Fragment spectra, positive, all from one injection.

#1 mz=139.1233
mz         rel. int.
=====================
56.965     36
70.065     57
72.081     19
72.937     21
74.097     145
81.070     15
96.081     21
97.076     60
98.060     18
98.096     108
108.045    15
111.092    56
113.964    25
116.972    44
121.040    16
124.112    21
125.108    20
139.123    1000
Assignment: Tentative composition C8H15N2+. A better scan would help confirm this. (p = 0.87). Elutes at 4.5 min.
Peak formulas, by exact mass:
70.065 = C4H8N+
72.081 = C4H10N+
74.097 = C4H12N+
81.070 = C6H9+
96.081 = C6H10N+
97.076 = C5H9N2+
98.096 = C6H12N+
111.092 = C6H11N2+
125.108 = C7H13N2+
139.123 = C8H15N2+ precursor

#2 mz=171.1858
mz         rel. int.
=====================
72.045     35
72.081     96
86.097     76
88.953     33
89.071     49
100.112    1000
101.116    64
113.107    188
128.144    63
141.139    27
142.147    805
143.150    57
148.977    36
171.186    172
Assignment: Ion C10H23N2+, likely [M+H]+ of C10H22N2; structure open. (p = 0.89). Elutes at 3.9 min.
Peak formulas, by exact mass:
72.081 = C4H10N+
86.097 = C5H12N+
100.112 = C6H14N+
113.107 = C6H13N2+
128.144 = C8H18N+
171.186 = C10H23N2+ precursor
Possible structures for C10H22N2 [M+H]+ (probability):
N,N,N',N'-tetraethylethene-1,2-diamine, CCN(C=CN(CC)CC)CC: 17%
something else: 83%

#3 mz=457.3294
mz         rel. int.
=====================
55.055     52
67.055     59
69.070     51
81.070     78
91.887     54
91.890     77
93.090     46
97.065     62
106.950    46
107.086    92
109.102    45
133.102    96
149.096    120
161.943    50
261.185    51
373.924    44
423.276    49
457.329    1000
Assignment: Tentative composition C27H46NaO4+. This ion alone may not settle the call. (p = 0.68). Elutes at 4.4 min.
Peak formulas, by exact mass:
55.055 = C4H7+
67.055 = C5H7+
69.070 = C5H9+
81.070 = C6H9+
97.065 = C6H9O+
107.086 = C8H11+
109.102 = C8H13+
133.102 = C10H13+
149.096 = C10H13O+
261.185 = C17H25O2+
457.329 = C27H46NaO4+ precursor

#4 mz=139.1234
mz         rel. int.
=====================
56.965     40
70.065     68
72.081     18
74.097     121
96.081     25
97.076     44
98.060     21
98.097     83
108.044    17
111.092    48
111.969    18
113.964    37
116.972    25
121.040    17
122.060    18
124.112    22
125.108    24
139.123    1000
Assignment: Tentative composition C8H15N2+. This spectrum alone may not be enough to confirm it. (p = 0.73). Elutes at 4.2 min.
Peak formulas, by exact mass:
70.065 = C4H8N+
72.081 = C4H10N+
74.097 = C4H12N+
96.081 = C6H10N+
97.076 = C5H9N2+
98.097 = C6H12N+
111.092 = C6H11N2+
125.108 = C7H13N2+
139.123 = C8H15N2+ precursor

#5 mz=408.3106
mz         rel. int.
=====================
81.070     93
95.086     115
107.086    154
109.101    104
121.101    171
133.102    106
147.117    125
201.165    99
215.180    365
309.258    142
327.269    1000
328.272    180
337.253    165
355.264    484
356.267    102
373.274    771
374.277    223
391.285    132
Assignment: Likely 12-Ketolithocholic acid, CC(CCC(=O)O)C1CCC2C3CCC4CC(O)CCC4(C)C3CC(=O)C12C or a close isomer (C24H38O4, [M+NH4]+). Class: Steroids and steroid derivatives. (p = 0.83). Elutes at 4.5 min.
Peak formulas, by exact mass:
81.070 = C6H9+
95.086 = C7H11+
107.086 = C8H11+
109.101 = C8H13+
121.101 = C9H13+
133.102 = C10H13+
147.117 = C11H15+
201.165 = C15H21+
215.180 = C16H23+
309.258 = C23H33+
327.269 = C23H35O+
337.253 = C24H33O+
355.264 = C24H35O2+
373.274 = C24H37O3+
391.285 = C24H39O4+
Possible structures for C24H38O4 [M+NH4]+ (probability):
12-Ketolithocholic acid, CC(CCC(=O)O)C1CCC2C3CCC4CC(O)CCC4(C)C3CC(=O)C12C: 28%
3a,7k-chenodeoxy-cholic-acid, CC(CCC(=O)O)C1CCC2C3C(=O)CC4CC(O)CCC4(C)C3CCC12C: 13%
3beta-Hydroxy-11-oxo-5beta-cholan-24-oic Acid, CC(CCC(=O)O)C1CCC2C3CCC4CC(O)CCC4(C)C3C(=O)CC12C: 5%
7beta-Hydroxy-12-oxo-5beta-cholan-24-oic Acid, CC(CCC(=O)O)C1CCC2C3C(O)CC4CCCCC4(C)C3CC(=O)C12C: 4%
CC(CCC(=O)O)C1CCC2C3CC(=O)C4CC(O)CCC4(C)C3CCC12C: 4%
something else: 46%

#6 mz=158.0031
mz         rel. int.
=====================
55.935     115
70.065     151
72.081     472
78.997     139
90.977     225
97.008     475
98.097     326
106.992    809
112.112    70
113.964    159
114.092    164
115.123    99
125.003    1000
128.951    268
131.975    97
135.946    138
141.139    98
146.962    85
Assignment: No formula scored well. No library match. Elutes at 3.9 min.

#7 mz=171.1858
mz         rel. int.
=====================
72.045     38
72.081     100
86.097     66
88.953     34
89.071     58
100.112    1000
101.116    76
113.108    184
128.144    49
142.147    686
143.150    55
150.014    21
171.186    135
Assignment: Ion C10H23N2+, likely [M+H]+ of C10H22N2; structure open. (p = 0.89). Elutes at 4.2 min.
Peak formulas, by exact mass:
72.081 = C4H10N+
86.097 = C5H12N+
100.112 = C6H14N+
113.108 = C6H13N2+
128.144 = C8H18N+
171.186 = C10H23N2+ precursor
Possible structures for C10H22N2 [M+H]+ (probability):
N,N,N',N'-tetraethylethene-1,2-diamine, CCN(C=CN(CC)CC)CC: 17%
something else: 83%

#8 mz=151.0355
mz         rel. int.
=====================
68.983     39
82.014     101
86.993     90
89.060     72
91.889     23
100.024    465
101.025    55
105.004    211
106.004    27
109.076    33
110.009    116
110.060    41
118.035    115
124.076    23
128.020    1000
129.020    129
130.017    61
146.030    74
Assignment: Likely magnesium adduct ion: MgC5H7N2O2+. (p = 0.79). Elutes at 4.7 min.

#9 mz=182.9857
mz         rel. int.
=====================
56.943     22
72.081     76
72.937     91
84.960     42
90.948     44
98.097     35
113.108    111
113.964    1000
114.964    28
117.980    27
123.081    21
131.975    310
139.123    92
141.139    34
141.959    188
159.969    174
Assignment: Reads as inorganic or metal-containing ion. (p = 0.80). Elutes at 4.1 min.

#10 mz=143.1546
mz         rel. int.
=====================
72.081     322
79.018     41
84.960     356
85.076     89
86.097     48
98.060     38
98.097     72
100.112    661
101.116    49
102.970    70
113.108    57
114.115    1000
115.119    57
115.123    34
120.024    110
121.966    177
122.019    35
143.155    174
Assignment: Ion C8H19N2+, likely [M+H]+ of C8H18N2; structure open. (p = 0.74). Elutes at 3.9 min.
Peak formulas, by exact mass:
72.081 = C4H10N+
85.076 = C4H9N2+
86.097 = C5H12N+
98.097 = C6H12N+
100.112 = C6H14N+
113.108 = C6H13N2+
143.155 = C8H19N2+ precursor

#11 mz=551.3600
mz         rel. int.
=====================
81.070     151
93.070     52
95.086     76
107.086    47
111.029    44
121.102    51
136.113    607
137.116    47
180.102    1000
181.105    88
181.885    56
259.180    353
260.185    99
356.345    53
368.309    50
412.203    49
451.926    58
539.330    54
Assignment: By mass alone: 136.113 C9H14N+, 121.102 C9H13+, 95.086 C7H11+, 93.070 C7H9+, 81.070 C6H9+. Ranked ion formulas (unconfirmed): C32H47N4O4+ (78% of fragment height). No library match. Elutes at 4.8 min.

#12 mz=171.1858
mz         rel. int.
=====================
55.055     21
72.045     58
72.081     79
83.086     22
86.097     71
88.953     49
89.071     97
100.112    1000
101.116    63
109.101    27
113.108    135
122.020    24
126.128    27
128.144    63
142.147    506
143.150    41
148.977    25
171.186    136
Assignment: Ion C10H23N2+, likely [M+H]+ of C10H22N2; structure open. (p = 0.88). Elutes at 4.7 min.
Peak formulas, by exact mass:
72.081 = C4H10N+
86.097 = C5H12N+
100.112 = C6H14N+
113.108 = C6H13N2+
128.144 = C8H18N+
171.186 = C10H23N2+ precursor
Possible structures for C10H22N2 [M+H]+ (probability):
N,N,N',N'-tetraethylethene-1,2-diamine, CCN(C=CN(CC)CC)CC: 17%
something else: 83%

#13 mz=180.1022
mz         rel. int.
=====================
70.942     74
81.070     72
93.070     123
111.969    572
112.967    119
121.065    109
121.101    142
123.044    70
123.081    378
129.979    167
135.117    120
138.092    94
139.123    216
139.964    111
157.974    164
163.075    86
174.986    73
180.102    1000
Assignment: Ion C10H14NO2+, likely [M+H]+ of C10H13NO2; structure open. Elutes at 3.9 min.

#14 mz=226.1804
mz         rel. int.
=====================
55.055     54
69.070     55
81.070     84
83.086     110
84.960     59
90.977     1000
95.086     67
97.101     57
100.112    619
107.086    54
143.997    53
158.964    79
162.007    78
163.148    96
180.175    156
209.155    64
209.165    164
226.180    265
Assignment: Ion formula C13H24NO2+; adduct and structure open. A better scan would help confirm this. Some main peaks are unassigned, so the spectrum may be mixed. Elutes at 3.9 min.

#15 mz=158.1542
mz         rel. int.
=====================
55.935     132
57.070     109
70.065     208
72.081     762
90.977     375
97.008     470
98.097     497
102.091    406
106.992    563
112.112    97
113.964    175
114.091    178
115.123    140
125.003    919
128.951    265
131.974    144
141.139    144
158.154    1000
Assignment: Tentative composition C9H20NO+. Some main peaks are unassigned, so the spectrum may be mixed. Elutes at 4.3 min.

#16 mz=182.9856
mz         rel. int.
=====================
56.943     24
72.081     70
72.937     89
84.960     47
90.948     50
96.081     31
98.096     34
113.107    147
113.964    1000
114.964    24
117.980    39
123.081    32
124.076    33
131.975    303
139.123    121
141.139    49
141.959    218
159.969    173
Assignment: Reads as inorganic or metal-containing ion. (p = 0.80). Elutes at 4.6 min.

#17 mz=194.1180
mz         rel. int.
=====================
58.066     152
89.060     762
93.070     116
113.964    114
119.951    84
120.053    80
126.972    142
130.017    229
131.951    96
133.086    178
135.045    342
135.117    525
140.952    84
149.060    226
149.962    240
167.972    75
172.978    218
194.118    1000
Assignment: Tentative composition C11H16NO2+. A better scan would help confirm this. (p = 0.80). Elutes at 4.0 min.
Peak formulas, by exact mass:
58.066 = C3H8N+
93.070 = C7H9+
135.045 = C8H7O2+
135.117 = C10H15+
149.060 = C9H9O2+
194.118 = C11H16NO2+ precursor

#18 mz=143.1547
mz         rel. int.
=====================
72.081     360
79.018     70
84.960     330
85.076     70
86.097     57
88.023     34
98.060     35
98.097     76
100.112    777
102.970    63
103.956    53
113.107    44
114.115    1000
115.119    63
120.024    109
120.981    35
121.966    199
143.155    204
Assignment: Ion C8H19N2+, likely [M+H]+ of C8H18N2; structure open. (p = 0.74). Elutes at 4.1 min.
Peak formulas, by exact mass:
72.081 = C4H10N+
85.076 = C4H9N2+
86.097 = C5H12N+
98.097 = C6H12N+
100.112 = C6H14N+
113.107 = C6H13N2+
143.155 = C8H19N2+ precursor

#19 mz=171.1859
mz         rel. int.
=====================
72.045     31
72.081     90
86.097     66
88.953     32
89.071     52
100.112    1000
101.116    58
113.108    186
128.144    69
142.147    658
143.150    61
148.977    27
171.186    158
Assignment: Ion C10H23N2+, likely [M+H]+ of C10H22N2; structure open. (p = 0.89). Elutes at 4.0 min.
Peak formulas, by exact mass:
72.081 = C4H10N+
86.097 = C5H12N+
100.112 = C6H14N+
113.108 = C6H13N2+
128.144 = C8H18N+
171.186 = C10H23N2+ precursor
Possible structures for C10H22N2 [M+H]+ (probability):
N,N,N',N'-tetraethylethene-1,2-diamine, CCN(C=CN(CC)CC)CC: 17%
something else: 83%

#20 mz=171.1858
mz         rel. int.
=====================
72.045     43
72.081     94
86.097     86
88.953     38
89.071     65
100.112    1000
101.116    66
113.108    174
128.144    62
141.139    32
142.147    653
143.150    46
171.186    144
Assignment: Ion C10H23N2+, likely [M+H]+ of C10H22N2; structure open. (p = 0.89). Elutes at 4.4 min.
Peak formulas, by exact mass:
72.081 = C4H10N+
86.097 = C5H12N+
100.112 = C6H14N+
113.108 = C6H13N2+
128.144 = C8H18N+
171.186 = C10H23N2+ precursor
Possible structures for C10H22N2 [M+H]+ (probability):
N,N,N',N'-tetraethylethene-1,2-diamine, CCN(C=CN(CC)CC)CC: 17%
something else: 83%

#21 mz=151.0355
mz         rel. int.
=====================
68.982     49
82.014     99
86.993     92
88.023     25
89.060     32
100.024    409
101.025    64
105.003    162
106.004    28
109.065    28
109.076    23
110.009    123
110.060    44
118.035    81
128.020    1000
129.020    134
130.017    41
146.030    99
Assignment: Likely magnesium adduct ion: MgC5H7N2O2+. (p = 0.79). Elutes at 4.3 min.

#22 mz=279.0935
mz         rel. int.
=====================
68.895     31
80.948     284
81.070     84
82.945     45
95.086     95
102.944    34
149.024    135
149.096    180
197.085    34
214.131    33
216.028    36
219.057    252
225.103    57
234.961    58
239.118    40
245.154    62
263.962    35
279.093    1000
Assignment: Tentative composition C18H16OP+. Elutes at 4.4 min.

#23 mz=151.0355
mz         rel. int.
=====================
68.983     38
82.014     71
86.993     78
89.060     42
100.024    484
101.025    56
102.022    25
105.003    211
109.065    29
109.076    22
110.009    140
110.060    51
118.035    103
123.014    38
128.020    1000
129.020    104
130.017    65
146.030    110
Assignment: Likely magnesium adduct ion: MgC5H7N2O2+. (p = 0.79). Elutes at 4.1 min.

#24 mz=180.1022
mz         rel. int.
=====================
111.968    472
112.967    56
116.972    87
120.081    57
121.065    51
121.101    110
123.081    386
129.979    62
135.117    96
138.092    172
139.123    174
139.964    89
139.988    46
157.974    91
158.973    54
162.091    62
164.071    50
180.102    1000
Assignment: Ion formula C10H14NO2+; adduct and structure open. Elutes at 4.3 min.

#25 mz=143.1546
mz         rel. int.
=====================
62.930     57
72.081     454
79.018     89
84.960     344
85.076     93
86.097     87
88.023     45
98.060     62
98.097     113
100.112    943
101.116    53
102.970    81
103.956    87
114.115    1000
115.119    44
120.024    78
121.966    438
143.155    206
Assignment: Ion C8H19N2+, likely [M+H]+ of C8H18N2; structure open. (p = 0.73). Elutes at 4.5 min.
Peak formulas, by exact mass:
72.081 = C4H10N+
85.076 = C4H9N2+
86.097 = C5H12N+
98.097 = C6H12N+
100.112 = C6H14N+
143.155 = C8H19N2+ precursor

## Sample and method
Organism: Homo sapiens
Acquired on: Q Exactive
Preparation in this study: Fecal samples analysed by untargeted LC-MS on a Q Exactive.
Material: feces
Clinical group: inflammatory bowel disease
Study: IBD Stool Samples Metabolomics
